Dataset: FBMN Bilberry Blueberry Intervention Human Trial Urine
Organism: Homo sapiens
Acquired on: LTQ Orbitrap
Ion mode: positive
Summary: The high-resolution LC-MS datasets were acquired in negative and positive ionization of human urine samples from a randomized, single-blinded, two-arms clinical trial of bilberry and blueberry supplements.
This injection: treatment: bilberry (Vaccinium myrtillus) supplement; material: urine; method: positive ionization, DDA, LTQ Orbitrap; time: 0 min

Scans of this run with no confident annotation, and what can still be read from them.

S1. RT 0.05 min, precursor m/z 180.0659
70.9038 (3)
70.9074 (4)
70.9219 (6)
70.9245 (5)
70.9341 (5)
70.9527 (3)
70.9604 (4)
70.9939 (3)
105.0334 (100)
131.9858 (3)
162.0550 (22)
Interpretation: Mass differences fit H2O to 162.0550, C2H5NO2 to 105.0334. Tentatively Hippuric acid, O=C(O)CNC(=O)c1ccccc1 (C9H9NO3, [M+H]+). Class: Benzene and substituted derivatives. (p = 0.62).
Chance of each structure for C9H9NO3 [M+H]+: Hippuric acid, O=C(O)CNC(=O)c1ccccc1: 0.62; other: 0.38

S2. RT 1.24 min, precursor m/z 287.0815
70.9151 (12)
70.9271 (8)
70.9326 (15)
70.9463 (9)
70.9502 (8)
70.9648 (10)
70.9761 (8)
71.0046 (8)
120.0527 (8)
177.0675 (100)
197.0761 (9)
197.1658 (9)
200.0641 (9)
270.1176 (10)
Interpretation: Tentative composition C9H21O6P2+. A better scan would help confirm this. (p = 0.67).
Chance of each structure for C9H20O6P2 [M+H]+: CCC1(COP(C)(=O)OC)COP(C)(=O)OC1: 0.29; other: 0.71

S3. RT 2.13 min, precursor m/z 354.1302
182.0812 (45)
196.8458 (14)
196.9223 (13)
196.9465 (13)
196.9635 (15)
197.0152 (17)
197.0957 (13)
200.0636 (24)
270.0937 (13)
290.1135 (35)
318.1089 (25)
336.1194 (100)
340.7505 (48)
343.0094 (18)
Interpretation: Mass differences fit H2O to 336.1194, 2 H2O to 318.1089, CH2O2 + H2O to 290.1135. Tentative composition C15H20N3O7+. A better scan would help confirm this. (p = 0.79)

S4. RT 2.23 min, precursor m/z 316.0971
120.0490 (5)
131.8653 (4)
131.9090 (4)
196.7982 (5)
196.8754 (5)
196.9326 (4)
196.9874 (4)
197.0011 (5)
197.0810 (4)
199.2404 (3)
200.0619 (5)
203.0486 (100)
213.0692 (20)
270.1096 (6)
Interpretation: Formula candidates: C20H14NO3+ 0.32. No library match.

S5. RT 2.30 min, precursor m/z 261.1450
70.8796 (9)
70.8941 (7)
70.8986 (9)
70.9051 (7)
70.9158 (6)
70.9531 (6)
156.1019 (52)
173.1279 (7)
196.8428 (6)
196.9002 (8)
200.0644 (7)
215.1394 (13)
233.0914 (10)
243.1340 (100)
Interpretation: Mass differences fit H2O to 243.1340, CH2O2 to 215.1394. C11H21N2O5+; most likely C11H20N2O5 as [M+H]+. No structure assigned. A better scan would help confirm this. (p = 0.73)

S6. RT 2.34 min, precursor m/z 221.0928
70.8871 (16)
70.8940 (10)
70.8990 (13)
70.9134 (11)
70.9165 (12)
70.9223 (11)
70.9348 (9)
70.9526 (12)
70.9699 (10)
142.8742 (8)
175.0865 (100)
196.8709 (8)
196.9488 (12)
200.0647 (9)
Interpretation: Mass differences fit CH2O2 to 175.0865. C11H13N2O3+; most likely C11H12N2O3 as [M+H]+. No structure assigned. A better scan would help confirm this. (p = 0.82)

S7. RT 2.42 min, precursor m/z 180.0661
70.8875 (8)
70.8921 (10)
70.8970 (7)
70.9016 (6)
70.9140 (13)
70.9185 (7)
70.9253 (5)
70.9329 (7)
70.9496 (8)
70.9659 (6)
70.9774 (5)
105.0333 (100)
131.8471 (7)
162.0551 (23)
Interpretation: Mass differences fit H2O to 162.0551, C2H5NO2 to 105.0333. [M+H]+ of C9H9NO3; a weak lead is Hippuric acid, O=C(O)CNC(=O)c1ccccc1 or something close to it. Class: Benzene and substituted derivatives. (p = 0.69).
Chance of each structure for C9H9NO3 [M+H]+: Hippuric acid, O=C(O)CNC(=O)c1ccccc1: 0.36; other: 0.64

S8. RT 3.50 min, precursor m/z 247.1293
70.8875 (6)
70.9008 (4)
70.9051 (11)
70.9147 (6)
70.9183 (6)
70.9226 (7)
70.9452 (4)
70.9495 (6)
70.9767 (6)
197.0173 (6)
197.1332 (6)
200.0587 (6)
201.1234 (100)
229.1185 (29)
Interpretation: Mass differences fit H2O to 229.1185, CH2O2 to 201.1234. C10H19N2O5+; most likely C10H18N2O5 as [M+H]+. No structure assigned. A better scan would help confirm this. (p = 0.71)
